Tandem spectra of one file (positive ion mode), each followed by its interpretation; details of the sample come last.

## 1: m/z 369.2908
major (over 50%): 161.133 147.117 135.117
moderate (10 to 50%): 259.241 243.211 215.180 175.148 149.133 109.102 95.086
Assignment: By mass alone: 161.133 C12H17+, 149.133 C11H17+, 147.117 C11H15+, 135.117 C10H15+, 109.102 C8H13+, 95.086 C7H11+. Formula candidates: C24H37N2O+, score 0.47. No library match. tR 668 s.

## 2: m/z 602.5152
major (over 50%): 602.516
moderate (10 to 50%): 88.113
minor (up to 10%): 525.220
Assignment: By mass alone: 88.113 C5H14N+. Formula candidates: C38H68NO4+, score 0.32. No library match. tR 672 s.

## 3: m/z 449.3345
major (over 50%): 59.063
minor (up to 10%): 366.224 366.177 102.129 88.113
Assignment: By mass alone: 102.129 C6H16N+, 88.113 C5H14N+. No confident formula. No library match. tR 687 s.

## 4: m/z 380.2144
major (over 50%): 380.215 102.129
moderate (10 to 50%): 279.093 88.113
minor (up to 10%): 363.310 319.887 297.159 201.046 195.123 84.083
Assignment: By mass alone: 102.129 C6H16N+, 88.113 C5H14N+. No confident formula. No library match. tR 706 s.

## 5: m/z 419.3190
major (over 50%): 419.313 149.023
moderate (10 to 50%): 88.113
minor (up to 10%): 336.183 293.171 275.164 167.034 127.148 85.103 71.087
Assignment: Tentative composition C26H43O4+. This scan alone may not settle the call. tR 708 s.
Possible structures for C26H42O4 [M+H]+ (probability): Diisononyl phthalate, CC(C)CCCCCCOC(=O)c1ccccc1C(=O)OCCCCCCC(C)C, p=0.20; bis(4,6-dimethylheptyl) benzene-1,2-dicarboxylate, CC(C)CC(C)CCCOC(=O)c1ccccc1C(=O)OCCCC(C)CC(C)C, p=0.08; bis(4,5-dimethylheptyl) benzene-1,2-dicarboxylate, CCC(C)C(C)CCCOC(=O)c1ccccc1C(=O)OCCCC(C)C(C)CC, p=0.04; CCCCC(C)CCCOC(=O)c1ccccc1C(=O)OCCCCCCC(C)C, p=0.03; other, p=0.65
Annotated peaks: 71.087: C5H11+; 127.148: C9H19+; 149.023: C8H5O3+; 167.034: C8H7O4+; 275.164: C17H23O3+ loss of C9H20O; 419.313: C26H43O4+ precursor

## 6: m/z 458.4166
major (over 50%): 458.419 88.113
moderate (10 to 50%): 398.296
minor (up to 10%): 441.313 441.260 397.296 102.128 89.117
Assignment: By mass alone: 88.113 C5H14N+. Formula candidates: C27H56NO4+, score 0.30. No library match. tR 725 s.

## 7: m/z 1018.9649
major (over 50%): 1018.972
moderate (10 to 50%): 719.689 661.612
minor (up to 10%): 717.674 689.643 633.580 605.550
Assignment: Tentative composition C65H128NO6+. tR 727 s.
Annotated peaks: 605.550: C39H73O4+; 633.580: C41H77O4+; 661.612: C43H81O4+; 689.643: C45H85O4+; 717.674: C47H89O4+; 719.689: C47H91O4+; 1018.972: C65H128NO6+ precursor

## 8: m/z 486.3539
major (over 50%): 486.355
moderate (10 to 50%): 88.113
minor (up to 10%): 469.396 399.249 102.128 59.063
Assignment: Tentative composition C28H49NNaO4+. Another ion of the same compound would help confirm this. tR 731 s.
Annotated peaks: 88.113: C5H14N+; 102.128: C6H16N+; 399.249: C23H36NaO4+ loss of C5H13N; 486.355: C28H49NNaO4+ precursor

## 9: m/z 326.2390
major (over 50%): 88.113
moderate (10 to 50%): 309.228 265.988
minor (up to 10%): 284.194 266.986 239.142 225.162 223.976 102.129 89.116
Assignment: By mass alone: 102.129 C6H16N+, 88.113 C5H14N+. No confident formula. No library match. tR 737 s.

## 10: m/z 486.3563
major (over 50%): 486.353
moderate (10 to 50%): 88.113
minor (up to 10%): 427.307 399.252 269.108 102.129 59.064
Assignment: Tentative composition C28H49NNaO4+. Another ion of the same compound would help confirm this. tR 792 s.
Annotated peaks: 88.113: C5H14N+; 102.129: C6H16N+; 399.252: C23H36NaO4+ loss of C5H13N; 486.353: C28H49NNaO4+ precursor

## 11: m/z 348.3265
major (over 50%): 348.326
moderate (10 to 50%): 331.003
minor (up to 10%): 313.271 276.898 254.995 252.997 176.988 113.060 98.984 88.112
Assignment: By mass alone: 88.112 C5H14N+. No confident formula. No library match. tR 810 s.

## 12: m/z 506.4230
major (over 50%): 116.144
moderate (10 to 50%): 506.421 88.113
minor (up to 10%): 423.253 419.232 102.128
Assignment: By mass alone: 116.144 C7H18N+, 102.128 C6H16N+, 88.113 C5H14N+. Formula candidates: C31H56NO4+, score 0.37. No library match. tR 870 s.

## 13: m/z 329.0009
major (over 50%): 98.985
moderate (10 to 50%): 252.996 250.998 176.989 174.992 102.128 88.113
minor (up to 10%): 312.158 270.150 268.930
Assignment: By mass alone: 102.128 C6H16N+, 88.113 C5H14N+. No confident formula. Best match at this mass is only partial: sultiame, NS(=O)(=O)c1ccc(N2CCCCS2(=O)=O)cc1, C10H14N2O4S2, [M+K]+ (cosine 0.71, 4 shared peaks). tR 916 s.

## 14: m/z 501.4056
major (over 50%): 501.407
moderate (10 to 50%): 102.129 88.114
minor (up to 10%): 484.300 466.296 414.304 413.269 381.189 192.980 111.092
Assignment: By mass alone: 111.092 C6H11N2+, 102.129 C6H16N+. No confident formula. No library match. tR 932 s.

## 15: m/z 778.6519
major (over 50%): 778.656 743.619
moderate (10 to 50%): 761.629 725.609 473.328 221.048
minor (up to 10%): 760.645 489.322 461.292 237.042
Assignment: Precursor loses NH3 to 761.629, H2O + NH3 to 743.619. No confident formula. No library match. tR 957 s.

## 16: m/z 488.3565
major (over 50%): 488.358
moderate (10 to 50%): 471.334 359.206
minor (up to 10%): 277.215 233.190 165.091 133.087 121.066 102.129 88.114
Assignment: [M+NH4]+ of C26H46O7; a weak lead is CC(C)(C)CC(C)(C)c1ccc(OCCOCCOCCOCCOCCOCCO)cc1 or something close to it. Class: Benzene and substituted derivatives. tR 995 s.
Possible structures for C26H46O7 [M+NH4]+ (probability): CC(C)(C)CC(C)(C)c1ccc(OCCOCCOCCOCCOCCOCCO)cc1, p=0.45; other, p=0.55
Annotated peaks: 165.091: C10H13O2+; 233.190: C16H25O+; 359.206: C18H31O7+ loss of C8H19N; 471.334: C26H47O7+ loss of NH3; 488.358: C26H50NO7+ precursor

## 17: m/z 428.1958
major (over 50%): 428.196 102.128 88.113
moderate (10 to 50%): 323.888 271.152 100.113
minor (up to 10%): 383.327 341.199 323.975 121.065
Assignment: By mass alone: 102.128 C6H16N+, 100.113 C6H14N+, 88.113 C5H14N+. No confident formula. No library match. tR 1130 s.

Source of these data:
Organism: Homo sapiens
Treatment: rest
Clinical group: healthy control
Method: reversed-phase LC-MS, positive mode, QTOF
Material: plasma
Title: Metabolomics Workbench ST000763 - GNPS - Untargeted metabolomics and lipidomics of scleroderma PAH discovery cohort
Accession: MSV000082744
